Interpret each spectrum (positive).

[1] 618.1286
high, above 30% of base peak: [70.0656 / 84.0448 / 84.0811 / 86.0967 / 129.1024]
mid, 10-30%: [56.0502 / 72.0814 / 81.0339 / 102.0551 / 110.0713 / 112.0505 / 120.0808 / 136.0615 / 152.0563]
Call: By mass alone: 120.0808 C8H10N+, 112.0505 C4H6N3O+, 110.0713 C5H8N3+, 102.0551 C4H8NO2+, 86.0967 C5H12N+, 84.0811 C5H10N+, 84.0448 C4H6NO+, 81.0339 C5H5O+, 72.0814 C4H10N+, 70.0656 C4H8N+, 56.0502 C3H6N+. Often a marker: 120.0808 (phenylalanine immonium), 86.0967 (leucine or isoleucine immonium), 84.0811 (lysine or pipecolate immonium); isomers are possible. No confident formula. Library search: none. Elutes at 6.2 min.

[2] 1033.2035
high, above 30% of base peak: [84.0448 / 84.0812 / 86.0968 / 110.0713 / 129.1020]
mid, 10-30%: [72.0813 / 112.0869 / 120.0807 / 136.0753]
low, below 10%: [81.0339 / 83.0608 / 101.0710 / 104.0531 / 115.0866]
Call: By mass alone: 120.0807 C8H10N+, 115.0866 C5H11N2O+, 112.0869 C5H10N3+, 110.0713 C5H8N3+, 101.0710 C4H9N2O+, 86.0968 C5H12N+, 84.0812 C5H10N+, 84.0448 C4H6NO+, 83.0608 C4H7N2+, 81.0339 C5H5O+, 72.0813 C4H10N+. Often a marker: 120.0807 (phenylalanine immonium), 110.0713 (histidine immonium), 86.0968 (leucine or isoleucine immonium); isomers are possible. No confident formula. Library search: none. Elutes at 6.2 min.

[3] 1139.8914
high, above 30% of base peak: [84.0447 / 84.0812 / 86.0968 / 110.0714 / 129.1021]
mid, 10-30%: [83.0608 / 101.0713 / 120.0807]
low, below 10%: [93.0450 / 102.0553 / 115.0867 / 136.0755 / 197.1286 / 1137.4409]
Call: By mass alone: 120.0807 C8H10N+, 115.0867 C5H11N2O+, 110.0714 C5H8N3+, 102.0553 C4H8NO2+, 101.0713 C4H9N2O+, 93.0450 C5H5N2+, 86.0968 C5H12N+, 84.0812 C5H10N+, 84.0447 C4H6NO+, 83.0608 C4H7N2+. Often a marker: 120.0807 (phenylalanine immonium), 110.0714 (histidine immonium), 86.0968 (leucine or isoleucine immonium); isomers are possible. No confident formula. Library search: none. Elutes at 6.2 min.

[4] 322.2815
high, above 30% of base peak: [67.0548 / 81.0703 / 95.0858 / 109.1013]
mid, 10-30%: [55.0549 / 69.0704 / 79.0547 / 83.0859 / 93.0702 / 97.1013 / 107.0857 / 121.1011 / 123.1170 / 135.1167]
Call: By mass alone: 121.1011 C9H13+, 109.1013 C8H13+, 107.0857 C8H11+, 97.1013 C7H13+, 95.0858 C7H11+, 93.0702 C7H9+, 83.0859 C6H11+, 81.0703 C6H9+, 79.0547 C6H7+, 69.0704 C5H9+, 67.0548 C5H7+, 55.0549 C4H7+. No confident formula. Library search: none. Elutes at 7.0 min.

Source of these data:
Organism or sample type: Mus musculus
Mass spectrometer: Q Exactive Plus
Preparation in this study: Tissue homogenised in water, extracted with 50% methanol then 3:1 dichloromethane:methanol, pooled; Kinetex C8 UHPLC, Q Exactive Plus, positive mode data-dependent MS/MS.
Health: acute Chagas disease
Method: C8 column, positive mode, Q Exactive Plus
Treatment: infected, benznidazole
Time: 17 days after infection
Strain: C3H/HeJ
Material: liver
Project: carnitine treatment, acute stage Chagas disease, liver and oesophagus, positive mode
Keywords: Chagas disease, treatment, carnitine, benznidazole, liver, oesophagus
